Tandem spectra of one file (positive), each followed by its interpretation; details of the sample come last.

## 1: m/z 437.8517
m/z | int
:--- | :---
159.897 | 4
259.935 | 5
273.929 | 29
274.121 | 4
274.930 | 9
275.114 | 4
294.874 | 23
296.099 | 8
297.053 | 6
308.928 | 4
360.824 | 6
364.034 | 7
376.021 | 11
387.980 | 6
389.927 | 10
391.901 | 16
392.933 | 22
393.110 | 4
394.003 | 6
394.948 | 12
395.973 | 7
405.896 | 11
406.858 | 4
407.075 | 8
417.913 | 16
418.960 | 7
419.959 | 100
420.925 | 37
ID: Likely inorganic or metal-containing ion. (p = 0.65). Elutes at 402 s.

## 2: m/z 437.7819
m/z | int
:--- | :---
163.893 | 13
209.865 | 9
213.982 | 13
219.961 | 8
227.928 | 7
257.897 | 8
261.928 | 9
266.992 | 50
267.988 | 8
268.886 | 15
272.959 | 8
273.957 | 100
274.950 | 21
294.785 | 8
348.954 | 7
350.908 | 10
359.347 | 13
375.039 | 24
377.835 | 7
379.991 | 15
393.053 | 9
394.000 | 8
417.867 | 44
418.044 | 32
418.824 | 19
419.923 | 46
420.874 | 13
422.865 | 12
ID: Likely inorganic or metal-containing ion. (p = 0.65). Elutes at 408 s.

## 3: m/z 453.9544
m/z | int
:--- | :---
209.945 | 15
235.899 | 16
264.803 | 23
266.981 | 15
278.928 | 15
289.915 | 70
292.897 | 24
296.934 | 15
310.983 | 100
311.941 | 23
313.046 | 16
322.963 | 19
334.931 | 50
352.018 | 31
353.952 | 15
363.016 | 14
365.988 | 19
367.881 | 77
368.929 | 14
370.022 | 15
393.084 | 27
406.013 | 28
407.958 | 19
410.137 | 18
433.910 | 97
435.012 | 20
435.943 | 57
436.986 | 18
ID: Likely inorganic or metal-containing ion. (p = 0.65). Elutes at 413 s.

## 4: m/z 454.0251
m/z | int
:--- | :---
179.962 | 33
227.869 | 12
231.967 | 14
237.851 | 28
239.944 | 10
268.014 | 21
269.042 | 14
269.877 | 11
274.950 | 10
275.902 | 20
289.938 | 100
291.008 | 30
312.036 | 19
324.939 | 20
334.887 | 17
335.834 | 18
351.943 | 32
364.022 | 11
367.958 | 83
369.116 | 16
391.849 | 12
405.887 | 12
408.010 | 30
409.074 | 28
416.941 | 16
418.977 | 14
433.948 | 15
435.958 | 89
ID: Likely inorganic or metal-containing ion. (p = 0.65). Elutes at 422 s.

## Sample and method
Source: Fungi
Instrument: amaZon X
Preparation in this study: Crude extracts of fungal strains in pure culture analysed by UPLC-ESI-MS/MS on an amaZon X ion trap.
Sample metadata: setting: root endosphere isolate; method: UPLC-ESI-MS/MS, amaZon X; material: crude extract of pure fungal culture
Title: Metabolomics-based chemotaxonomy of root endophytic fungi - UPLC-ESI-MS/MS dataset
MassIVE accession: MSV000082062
